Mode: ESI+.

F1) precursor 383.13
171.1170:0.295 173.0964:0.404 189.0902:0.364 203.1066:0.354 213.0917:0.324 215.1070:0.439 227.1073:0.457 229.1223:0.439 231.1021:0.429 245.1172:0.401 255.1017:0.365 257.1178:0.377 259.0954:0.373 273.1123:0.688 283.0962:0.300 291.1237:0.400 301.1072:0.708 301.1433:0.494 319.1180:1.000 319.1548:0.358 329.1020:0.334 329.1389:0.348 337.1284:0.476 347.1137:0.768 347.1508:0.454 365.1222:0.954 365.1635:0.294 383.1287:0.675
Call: Likely calcium adduct ion: CaC18H28O4Cl+. Retention 3.9 min.

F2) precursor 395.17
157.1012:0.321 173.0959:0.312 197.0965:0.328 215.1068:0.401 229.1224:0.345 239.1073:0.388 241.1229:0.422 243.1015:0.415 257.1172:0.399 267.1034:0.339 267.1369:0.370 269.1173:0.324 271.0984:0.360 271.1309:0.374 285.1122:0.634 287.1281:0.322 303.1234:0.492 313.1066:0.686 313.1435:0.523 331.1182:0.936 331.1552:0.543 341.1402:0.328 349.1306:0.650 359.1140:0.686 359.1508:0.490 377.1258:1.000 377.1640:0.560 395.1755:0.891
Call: Unassigned. Retention 3.9 min.

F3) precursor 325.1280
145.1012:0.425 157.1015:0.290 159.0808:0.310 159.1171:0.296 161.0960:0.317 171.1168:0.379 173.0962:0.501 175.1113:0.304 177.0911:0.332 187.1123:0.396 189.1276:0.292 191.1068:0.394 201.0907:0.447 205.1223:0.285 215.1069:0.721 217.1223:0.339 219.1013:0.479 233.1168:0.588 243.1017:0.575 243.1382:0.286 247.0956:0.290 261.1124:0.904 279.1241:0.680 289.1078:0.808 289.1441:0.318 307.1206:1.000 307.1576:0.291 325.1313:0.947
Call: Low-mass fragments fit 159.1171 C12H15+, 145.1012 C11H13+. Retention 3.9 min.

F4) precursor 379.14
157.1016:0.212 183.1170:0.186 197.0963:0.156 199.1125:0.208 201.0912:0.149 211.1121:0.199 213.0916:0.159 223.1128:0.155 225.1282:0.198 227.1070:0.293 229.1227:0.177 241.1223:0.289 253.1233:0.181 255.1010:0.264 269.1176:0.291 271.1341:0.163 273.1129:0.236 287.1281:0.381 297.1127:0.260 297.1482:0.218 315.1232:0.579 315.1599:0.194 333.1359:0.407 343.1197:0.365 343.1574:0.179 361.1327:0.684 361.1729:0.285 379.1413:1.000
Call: Unknown. Retention 4.0 min.

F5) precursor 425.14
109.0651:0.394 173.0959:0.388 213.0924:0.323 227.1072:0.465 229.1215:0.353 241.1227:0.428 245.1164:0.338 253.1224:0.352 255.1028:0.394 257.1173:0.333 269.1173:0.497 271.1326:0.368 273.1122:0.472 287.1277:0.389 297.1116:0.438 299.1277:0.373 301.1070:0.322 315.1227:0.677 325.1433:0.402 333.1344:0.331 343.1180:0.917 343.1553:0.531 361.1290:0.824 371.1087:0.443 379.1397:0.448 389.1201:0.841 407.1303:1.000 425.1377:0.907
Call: Likely calcium adduct ion: CaC15H31NO8S+. Retention 4.0 min.

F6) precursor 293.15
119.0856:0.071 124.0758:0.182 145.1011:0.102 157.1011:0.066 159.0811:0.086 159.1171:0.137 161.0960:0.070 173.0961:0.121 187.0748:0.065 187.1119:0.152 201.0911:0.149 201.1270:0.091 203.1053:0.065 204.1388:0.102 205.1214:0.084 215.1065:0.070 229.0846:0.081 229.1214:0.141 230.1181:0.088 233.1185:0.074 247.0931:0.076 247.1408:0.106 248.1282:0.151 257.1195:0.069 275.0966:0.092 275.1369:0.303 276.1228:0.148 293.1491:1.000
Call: Low-mass fragments fit 159.1171 C12H15+, 145.1011 C11H13+, 124.0758 C7H10NO+, 119.0856 C9H11+. Retention 4.0 min.

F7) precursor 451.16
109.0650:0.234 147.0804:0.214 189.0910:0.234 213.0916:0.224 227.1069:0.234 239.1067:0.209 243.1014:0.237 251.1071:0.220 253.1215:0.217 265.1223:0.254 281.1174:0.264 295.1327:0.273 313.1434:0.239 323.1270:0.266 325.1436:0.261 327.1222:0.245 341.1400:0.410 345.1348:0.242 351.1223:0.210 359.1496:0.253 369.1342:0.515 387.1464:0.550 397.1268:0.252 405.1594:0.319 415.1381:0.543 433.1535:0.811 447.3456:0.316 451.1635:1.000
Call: Low-mass fragments fit 109.0650 C7H9O+. Retention 4.0 min.

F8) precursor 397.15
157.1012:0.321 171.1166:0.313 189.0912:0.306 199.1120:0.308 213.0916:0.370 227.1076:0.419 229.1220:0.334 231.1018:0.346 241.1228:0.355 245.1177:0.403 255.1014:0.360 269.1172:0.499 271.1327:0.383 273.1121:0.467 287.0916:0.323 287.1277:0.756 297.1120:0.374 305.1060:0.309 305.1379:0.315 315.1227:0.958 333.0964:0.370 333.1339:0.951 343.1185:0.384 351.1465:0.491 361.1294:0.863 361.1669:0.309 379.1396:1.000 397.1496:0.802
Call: Low-mass fragments fit 171.1166 C13H15+. Retention 4.0 min.

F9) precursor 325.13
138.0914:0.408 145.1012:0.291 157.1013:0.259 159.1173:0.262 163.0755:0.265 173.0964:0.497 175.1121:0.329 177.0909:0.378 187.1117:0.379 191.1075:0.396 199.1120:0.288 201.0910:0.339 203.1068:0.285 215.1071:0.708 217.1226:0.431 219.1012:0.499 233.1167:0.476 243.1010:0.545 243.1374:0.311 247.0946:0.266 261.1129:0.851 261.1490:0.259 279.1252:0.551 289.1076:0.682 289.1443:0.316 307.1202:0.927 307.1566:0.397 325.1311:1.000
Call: Low-mass fragments fit 159.1173 C12H15+, 145.1012 C11H13+, 138.0914 C8H12NO+. Retention 4.1 min.

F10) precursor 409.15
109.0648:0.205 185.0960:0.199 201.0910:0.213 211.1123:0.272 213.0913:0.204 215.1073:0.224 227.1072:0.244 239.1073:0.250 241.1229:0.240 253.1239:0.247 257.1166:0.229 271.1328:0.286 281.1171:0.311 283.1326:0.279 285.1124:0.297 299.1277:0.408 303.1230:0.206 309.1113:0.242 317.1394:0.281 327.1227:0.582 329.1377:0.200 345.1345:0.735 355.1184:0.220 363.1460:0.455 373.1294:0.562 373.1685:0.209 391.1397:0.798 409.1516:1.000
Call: Low-mass fragments fit 109.0648 C7H9O+. Retention 4.1 min.

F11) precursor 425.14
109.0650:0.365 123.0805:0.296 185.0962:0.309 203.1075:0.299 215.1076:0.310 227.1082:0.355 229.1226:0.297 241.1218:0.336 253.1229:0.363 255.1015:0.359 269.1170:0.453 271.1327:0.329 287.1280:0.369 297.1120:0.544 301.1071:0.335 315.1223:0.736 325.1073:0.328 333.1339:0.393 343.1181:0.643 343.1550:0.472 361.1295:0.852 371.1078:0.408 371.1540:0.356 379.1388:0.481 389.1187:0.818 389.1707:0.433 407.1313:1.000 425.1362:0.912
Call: Likely calcium adduct ion: CaC15H31NO8S+. A better scan would help confirm this. Retention 4.1 min.

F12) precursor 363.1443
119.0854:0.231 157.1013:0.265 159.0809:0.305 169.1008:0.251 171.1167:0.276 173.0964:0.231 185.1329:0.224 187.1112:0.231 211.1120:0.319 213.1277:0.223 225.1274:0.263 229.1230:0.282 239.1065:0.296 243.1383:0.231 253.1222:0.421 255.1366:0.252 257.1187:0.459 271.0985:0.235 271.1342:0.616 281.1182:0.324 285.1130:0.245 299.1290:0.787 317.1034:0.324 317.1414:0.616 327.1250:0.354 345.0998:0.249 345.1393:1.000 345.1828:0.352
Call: Low-mass fragments fit 171.1167 C13H15+, 169.1008 C13H13+, 119.0854 C9H11+. Retention 4.1 min.

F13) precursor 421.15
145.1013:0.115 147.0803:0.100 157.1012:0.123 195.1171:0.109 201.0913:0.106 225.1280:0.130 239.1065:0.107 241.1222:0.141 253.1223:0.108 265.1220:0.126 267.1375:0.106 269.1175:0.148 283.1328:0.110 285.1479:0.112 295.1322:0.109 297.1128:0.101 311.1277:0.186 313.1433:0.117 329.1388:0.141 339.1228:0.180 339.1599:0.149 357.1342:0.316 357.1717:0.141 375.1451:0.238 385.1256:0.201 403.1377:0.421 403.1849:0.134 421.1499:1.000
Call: Low-mass fragments fit 145.1013 C11H13+. Retention 4.1 min.

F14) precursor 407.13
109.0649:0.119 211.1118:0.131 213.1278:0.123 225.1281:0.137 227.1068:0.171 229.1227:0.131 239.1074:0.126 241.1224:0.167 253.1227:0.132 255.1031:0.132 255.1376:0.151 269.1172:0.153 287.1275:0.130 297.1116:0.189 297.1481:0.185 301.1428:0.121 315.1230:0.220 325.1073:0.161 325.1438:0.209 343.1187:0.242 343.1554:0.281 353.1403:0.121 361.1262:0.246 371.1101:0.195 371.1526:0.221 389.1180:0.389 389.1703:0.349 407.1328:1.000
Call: Likely calcium adduct ion: CaC18H27N2O4S+. Retention 4.1 min.

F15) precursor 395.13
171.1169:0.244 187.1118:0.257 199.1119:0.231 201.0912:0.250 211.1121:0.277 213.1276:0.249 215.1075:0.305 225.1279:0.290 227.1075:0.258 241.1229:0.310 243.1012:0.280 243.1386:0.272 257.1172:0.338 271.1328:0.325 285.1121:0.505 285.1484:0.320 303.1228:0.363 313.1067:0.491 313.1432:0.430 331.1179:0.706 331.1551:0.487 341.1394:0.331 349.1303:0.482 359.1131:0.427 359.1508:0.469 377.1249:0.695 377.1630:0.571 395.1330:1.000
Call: Likely calcium adduct ion: CaC17H27N2O4S+. Retention 4.1 min.

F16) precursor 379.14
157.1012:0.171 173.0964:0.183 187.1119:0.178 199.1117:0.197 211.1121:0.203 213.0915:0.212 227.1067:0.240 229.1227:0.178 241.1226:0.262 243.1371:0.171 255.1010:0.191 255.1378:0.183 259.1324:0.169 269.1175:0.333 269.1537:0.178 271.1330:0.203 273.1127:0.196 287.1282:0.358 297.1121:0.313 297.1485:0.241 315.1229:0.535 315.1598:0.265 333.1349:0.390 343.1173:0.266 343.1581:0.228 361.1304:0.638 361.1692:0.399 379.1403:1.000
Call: No annotation. Retention 4.2 min.

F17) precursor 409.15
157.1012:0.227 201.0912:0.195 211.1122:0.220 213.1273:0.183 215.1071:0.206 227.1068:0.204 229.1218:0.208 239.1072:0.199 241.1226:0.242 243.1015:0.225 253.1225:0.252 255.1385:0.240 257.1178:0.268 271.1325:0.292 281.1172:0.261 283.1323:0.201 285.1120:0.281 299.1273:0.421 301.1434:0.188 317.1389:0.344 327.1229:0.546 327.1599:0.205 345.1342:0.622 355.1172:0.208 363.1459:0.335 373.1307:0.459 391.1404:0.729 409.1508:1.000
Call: Not annotated. Retention 4.2 min.

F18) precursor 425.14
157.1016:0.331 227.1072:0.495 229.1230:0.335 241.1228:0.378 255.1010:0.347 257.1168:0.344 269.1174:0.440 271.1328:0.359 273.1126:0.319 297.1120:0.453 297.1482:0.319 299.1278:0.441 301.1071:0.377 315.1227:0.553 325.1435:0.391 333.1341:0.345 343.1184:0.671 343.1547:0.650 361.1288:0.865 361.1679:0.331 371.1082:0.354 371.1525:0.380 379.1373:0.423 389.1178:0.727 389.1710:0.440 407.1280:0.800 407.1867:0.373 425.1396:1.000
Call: Likely calcium adduct ion: CaC15H31NO8S+. A better scan would help confirm this. Retention 4.2 min.

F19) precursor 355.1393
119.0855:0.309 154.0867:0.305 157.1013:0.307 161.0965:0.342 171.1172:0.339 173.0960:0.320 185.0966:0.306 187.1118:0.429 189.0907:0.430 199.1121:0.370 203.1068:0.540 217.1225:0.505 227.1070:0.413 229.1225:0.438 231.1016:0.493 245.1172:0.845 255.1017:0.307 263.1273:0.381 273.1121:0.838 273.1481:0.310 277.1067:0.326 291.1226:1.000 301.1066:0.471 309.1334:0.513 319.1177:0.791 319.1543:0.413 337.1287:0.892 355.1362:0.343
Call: Low-mass fragments fit 154.0867 C8H12NO2+, 119.0855 C9H11+. Retention 4.2 min.

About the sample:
Source given for the study: environmental samples
Instrument: Q Exactive
Run details: extract: PPL solid-phase extraction, methanol elution; latitude and longitude as deposited: 34.85 N, 121.47 W; method: C18 reverse phase, positive ESI, Q Exactive; material: seawater dissolved organic matter
Data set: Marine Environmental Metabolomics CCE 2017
